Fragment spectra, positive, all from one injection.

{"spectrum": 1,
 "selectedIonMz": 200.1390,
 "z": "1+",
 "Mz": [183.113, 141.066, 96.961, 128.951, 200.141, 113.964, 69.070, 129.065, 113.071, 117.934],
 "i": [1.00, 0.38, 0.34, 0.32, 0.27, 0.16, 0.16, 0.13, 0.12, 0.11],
 "assignment": ["C9H15N2O2+", "C6H9N2O2+", "", "", "C9H18N3O2+ (precursor)", "", "C5H9+", "C5H9N2O2+", "C5H9N2O+", ""]}
Call: Likely formula C9H17N3O2 ([M+H]+, ion C9H18N3O2+). (p = 0.78). RT 1.2 min.

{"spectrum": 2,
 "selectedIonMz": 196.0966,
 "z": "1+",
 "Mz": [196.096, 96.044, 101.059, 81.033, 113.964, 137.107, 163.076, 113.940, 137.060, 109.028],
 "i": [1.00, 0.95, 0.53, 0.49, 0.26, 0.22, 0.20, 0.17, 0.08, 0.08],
 "assignment": ["C10H14NO3+ (precursor)", "C5H6NO+", "C5H9O2+", "C5H5O+", "", "", "", "", "C8H9O2+", "C6H5O2+"]}
Call: Likely formula C10H13NO3 ([M+H]+, ion C10H14NO3+). (p = 0.82). RT 1.3 min.

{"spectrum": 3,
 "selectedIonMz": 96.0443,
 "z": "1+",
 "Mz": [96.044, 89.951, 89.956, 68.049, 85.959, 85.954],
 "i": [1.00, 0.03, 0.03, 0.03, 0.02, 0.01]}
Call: Likely formula C5H5NO ([M+H]+, ion C5H6NO+). RT 1.3 min.

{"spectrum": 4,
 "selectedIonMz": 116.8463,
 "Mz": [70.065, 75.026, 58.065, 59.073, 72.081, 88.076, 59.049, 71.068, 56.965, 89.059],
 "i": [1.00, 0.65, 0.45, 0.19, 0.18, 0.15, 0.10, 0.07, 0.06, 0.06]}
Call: No confident formula. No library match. RT 1.3 min.

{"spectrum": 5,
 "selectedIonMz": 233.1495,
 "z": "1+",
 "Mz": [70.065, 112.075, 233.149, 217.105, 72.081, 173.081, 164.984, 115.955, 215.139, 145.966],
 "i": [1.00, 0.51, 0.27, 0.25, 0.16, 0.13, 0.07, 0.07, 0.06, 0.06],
 "assignment": ["C4H8N+", "C6H10NO+", "C10H21N2O4+ (precursor)", "", "C4H10N+", "C8H13O4+", "", "", "C10H19N2O3+", ""]}
Call: Likely formula C10H20N2O4 ([M+H]+, ion C10H21N2O4+). (p = 0.82). RT 1.3 min.

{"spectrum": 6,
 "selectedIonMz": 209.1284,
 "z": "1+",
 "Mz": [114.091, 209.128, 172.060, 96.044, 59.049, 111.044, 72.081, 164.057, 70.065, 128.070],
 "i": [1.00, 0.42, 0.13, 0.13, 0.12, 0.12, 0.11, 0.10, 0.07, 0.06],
 "assignment": ["C6H12NO+", "C11H17N2O2+ (precursor)", "", "C5H6NO+", "C3H7O+", "C6H7O2+", "C4H10N+", "", "C4H8N+", "C6H10NO2+"]}
Call: Best ion formula, uncertain: C11H17N2O2+. (p = 0.81). RT 1.3 min.

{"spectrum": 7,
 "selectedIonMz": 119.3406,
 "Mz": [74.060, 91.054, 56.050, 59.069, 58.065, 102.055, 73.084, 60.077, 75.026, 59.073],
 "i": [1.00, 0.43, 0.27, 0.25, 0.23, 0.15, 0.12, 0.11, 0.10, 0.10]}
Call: No confident formula. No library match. RT 1.3 min.

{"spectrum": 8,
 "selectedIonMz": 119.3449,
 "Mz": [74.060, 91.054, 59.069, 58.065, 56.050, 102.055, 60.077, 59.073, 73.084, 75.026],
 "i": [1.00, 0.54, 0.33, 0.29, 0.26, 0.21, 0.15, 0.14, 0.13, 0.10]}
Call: No confident formula. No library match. RT 1.3 min.

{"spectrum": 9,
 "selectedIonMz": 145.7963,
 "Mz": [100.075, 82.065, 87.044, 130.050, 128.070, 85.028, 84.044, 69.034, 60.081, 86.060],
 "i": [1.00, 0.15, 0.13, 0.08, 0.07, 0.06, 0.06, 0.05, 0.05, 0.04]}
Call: No confident formula. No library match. RT 1.3 min.

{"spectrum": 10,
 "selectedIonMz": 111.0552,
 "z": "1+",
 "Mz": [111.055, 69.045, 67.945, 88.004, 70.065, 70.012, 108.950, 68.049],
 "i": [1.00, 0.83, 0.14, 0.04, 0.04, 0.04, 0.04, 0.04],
 "assignment": ["C5H7N2O+ (precursor)", "C3H5N2+", "", "", "", "", "", "C4H6N+"]}
Call: Likely formula C5H6N2O ([M+H]+, ion C5H7N2O+). (p = 0.89). RT 1.4 min.
Possible structures for C5H6N2O [M+H]+ (probability): 1-Acetylimidazole, CC(=O)n1ccnc1, p=44% | not listed, p=56%

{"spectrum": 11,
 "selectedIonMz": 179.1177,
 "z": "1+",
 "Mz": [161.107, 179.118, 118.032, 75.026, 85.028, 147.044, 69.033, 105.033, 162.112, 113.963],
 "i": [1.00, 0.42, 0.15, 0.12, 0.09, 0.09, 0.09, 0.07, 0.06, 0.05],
 "assignment": ["C10H13N2+", "C10H15N2O+ (precursor)", "", "", "", "", "C4H5O+", "C7H5O+", "", ""]}
Call: Best ion formula, uncertain: C10H15N2O+. (p = 0.88). RT 1.4 min.

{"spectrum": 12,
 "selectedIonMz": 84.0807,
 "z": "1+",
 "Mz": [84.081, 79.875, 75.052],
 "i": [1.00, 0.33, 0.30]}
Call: The ion is C5H10N+. This scan alone may not settle the call. RT 1.4 min.

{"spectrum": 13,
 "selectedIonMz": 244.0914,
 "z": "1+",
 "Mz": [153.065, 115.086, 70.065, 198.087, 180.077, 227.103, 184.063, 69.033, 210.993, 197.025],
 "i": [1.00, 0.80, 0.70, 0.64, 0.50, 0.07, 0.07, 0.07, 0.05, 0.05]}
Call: Neutral losses: CH2O2 to 198.087. Tentative formulas, best first: C9H14N3O5+ (score 0.60, explains 85%). Top candidate: [M+H]+ of C9H13N3O5. If C9H14N3O5+: fragment formulas: 198.087 C8H12N3O3+, 180.077 C8H10N3O2+, 153.065 C7H9N2O2+, 115.086 C5H11N2O+, 70.065 C4H8N+, 69.033 C4H5O+. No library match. RT 1.4 min.

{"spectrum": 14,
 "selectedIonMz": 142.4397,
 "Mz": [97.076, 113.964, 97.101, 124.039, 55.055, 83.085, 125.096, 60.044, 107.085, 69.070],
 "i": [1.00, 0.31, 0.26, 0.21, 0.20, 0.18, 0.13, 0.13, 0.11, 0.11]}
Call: No confident formula. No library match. RT 1.4 min.

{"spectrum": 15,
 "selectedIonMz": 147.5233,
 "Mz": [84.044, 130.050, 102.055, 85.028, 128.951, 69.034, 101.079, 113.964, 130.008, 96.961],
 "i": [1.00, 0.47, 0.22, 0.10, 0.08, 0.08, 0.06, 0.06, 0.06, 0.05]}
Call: No confident formula. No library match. RT 1.4 min.

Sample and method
Organisms in the study include: Aspergillaceae sp., Meruliaceae sp.
Instrument: Q Exactive Plus
Run details: material: unwetted wood shavings; extract: 50/50 methanol/water
Dataset: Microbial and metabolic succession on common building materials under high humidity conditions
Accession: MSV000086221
